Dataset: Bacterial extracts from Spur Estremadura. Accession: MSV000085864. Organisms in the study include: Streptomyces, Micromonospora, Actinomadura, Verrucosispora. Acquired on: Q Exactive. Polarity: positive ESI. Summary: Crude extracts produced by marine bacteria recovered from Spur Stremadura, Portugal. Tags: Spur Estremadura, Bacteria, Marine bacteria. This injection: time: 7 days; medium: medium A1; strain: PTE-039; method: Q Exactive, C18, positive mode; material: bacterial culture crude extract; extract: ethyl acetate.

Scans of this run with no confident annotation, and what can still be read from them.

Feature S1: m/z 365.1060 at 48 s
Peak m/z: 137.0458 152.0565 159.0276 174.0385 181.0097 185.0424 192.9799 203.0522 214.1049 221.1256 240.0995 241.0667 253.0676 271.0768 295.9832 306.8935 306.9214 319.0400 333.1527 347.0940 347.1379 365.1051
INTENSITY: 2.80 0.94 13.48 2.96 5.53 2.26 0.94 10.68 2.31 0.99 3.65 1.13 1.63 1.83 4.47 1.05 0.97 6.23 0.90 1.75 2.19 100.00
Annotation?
Precursor loses C6H10O5 to 203.0522, C6H12O6 to 185.0424. Ion formula probably C12H22NaO11+. A better scan would help confirm this.

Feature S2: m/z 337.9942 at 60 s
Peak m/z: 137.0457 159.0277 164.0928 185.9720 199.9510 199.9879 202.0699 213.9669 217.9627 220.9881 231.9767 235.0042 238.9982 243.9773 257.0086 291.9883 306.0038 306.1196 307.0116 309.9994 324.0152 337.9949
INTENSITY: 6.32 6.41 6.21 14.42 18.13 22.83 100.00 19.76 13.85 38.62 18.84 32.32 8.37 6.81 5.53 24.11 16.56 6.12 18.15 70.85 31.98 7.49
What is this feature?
Precursor loses CO to 309.9994, CH2O2 to 291.9883. By mass alone: 137.0457 C5H5N4O+. No formula scored well. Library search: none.

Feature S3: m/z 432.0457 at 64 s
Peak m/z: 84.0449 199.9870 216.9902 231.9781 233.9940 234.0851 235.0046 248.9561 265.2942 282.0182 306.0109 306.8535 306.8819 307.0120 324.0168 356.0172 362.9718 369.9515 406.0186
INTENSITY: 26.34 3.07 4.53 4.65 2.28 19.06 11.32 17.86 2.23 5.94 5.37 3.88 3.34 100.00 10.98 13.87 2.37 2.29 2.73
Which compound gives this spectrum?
By mass alone: 84.0449 C4H6NO+. Often a marker: 84.0449 (glutamate or glutamine fragment); isomers are possible. No formula scored well. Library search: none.

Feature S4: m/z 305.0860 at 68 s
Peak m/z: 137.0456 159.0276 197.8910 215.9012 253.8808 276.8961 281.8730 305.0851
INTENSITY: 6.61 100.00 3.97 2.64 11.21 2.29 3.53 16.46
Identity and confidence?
Precursor loses C6H10O4 to 159.0276. By mass alone: 137.0456 C5H5N4O+. No formula scored well. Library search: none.

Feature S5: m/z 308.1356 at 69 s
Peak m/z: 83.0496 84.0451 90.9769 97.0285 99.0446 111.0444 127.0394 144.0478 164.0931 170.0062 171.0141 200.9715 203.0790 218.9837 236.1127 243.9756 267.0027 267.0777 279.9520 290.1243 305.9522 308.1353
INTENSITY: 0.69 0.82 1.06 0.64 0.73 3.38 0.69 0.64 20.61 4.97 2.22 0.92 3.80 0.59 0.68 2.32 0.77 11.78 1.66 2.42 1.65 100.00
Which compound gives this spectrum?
Precursor loses H2O to 290.1243. By mass alone: 164.0931 C7H10N5+, 111.0444 C6H7O2+. No formula scored well. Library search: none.

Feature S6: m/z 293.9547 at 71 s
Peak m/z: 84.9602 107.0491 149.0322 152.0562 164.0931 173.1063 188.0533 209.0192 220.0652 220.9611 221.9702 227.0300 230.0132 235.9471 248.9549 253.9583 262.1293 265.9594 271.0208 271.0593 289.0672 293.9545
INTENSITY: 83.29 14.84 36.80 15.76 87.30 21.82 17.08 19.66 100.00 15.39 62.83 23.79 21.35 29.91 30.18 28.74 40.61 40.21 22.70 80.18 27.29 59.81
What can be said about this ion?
Precursor loses CO to 265.9594. No formula scored well. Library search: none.

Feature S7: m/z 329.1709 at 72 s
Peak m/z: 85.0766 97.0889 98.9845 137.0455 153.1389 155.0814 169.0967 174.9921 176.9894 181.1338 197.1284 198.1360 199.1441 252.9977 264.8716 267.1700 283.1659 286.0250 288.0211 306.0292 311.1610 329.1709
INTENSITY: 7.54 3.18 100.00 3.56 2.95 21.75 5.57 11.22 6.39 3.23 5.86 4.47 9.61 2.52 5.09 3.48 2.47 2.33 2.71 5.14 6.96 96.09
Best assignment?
By mass alone: 155.0814 C7H11N2O2+, 85.0766 C4H9N2+. No formula scored well. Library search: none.

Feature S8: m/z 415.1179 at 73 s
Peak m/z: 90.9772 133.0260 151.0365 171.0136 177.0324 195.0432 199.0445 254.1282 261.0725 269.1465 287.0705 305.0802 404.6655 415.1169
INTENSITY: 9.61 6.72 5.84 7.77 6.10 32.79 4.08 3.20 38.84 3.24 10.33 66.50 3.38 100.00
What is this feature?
No formula scored well. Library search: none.
